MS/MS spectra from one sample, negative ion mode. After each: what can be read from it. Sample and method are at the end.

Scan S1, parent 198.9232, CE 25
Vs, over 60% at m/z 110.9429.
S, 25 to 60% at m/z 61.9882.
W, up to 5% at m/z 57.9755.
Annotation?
Likely inorganic or metal-containing ion. (p = 0.80).

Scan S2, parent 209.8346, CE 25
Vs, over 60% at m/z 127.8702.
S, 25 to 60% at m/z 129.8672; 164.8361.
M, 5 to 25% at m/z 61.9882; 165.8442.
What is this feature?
Likely inorganic or metal-containing ion. (p = 0.80).

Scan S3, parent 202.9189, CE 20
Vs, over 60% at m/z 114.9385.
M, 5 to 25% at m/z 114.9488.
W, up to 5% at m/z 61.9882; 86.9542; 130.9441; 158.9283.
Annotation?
Likely inorganic or metal-containing ion. (p = 0.80).

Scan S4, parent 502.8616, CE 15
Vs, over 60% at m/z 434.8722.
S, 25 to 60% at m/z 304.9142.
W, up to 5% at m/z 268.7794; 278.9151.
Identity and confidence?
Likely inorganic or metal-containing ion. (p = 0.80).

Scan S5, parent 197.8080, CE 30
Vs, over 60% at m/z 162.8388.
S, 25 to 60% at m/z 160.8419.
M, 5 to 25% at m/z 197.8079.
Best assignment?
Likely inorganic or metal-containing ion. (p = 0.80).

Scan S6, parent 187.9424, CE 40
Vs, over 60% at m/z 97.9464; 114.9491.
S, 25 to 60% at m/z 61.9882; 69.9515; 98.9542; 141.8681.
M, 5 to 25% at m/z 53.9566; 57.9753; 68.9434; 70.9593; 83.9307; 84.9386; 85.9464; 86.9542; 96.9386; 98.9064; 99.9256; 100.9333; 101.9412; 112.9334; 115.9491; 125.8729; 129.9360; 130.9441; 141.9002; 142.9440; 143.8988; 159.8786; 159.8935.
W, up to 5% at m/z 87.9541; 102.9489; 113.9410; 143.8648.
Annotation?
Likely inorganic or metal-containing ion. This scan alone may not settle the call. (p = 0.78).

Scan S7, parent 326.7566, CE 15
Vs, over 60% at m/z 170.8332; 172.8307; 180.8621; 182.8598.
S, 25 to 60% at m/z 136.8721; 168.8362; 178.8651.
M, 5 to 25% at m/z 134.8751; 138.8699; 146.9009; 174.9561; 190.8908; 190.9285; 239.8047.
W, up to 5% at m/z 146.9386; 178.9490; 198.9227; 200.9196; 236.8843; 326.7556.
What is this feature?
Likely inorganic or metal-containing ion. (p = 0.80).

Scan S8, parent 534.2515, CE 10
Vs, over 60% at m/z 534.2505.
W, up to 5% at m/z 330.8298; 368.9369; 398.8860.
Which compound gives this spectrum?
Composition C26H41NNaO7S-; not identified further. Another ion of the same compound would help confirm this.

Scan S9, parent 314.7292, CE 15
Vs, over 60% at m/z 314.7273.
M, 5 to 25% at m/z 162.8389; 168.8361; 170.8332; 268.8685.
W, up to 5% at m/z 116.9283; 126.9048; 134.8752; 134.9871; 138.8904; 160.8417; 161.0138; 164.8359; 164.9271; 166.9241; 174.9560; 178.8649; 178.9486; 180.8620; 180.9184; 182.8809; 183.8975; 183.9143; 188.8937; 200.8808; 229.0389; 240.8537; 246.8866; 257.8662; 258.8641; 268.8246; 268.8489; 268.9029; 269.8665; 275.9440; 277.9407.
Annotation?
Likely inorganic or metal-containing ion. (p = 0.80).

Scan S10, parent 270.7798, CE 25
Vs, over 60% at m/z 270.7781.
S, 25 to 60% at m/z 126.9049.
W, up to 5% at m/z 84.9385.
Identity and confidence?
Likely inorganic or metal-containing ion. (p = 0.80).

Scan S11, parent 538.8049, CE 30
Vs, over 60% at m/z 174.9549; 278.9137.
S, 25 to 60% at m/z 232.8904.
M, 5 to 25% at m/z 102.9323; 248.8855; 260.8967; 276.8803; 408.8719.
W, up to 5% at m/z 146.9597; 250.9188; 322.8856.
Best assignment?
Likely inorganic or metal-containing ion. This scan alone may not settle the call. (p = 0.78).

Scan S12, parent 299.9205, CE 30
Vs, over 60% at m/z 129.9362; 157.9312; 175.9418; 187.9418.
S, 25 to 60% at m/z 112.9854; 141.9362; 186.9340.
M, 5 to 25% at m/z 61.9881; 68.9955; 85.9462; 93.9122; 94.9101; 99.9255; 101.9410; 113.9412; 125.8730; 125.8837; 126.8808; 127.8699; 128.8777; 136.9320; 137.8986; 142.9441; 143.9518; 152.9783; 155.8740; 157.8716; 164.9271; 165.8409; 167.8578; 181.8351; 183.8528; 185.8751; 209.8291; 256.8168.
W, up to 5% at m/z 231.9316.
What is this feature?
Likely inorganic or metal-containing ion. (p = 0.80).

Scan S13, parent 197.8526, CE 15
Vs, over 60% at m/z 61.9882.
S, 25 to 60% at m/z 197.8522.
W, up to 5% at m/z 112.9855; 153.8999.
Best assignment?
Likely inorganic or metal-containing ion. (p = 0.80).

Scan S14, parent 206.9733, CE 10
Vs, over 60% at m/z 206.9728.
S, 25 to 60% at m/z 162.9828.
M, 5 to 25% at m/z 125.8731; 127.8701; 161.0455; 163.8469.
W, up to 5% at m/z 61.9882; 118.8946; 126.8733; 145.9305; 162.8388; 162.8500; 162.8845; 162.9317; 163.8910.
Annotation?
Likely inorganic or metal-containing ion. (p = 0.80).

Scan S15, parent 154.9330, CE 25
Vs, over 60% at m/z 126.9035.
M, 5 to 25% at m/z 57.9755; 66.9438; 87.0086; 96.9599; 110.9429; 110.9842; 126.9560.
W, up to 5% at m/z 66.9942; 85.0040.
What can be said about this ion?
Likely inorganic or metal-containing ion. (p = 0.80).

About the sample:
Organism listed for the study: Homo sapiens
Title: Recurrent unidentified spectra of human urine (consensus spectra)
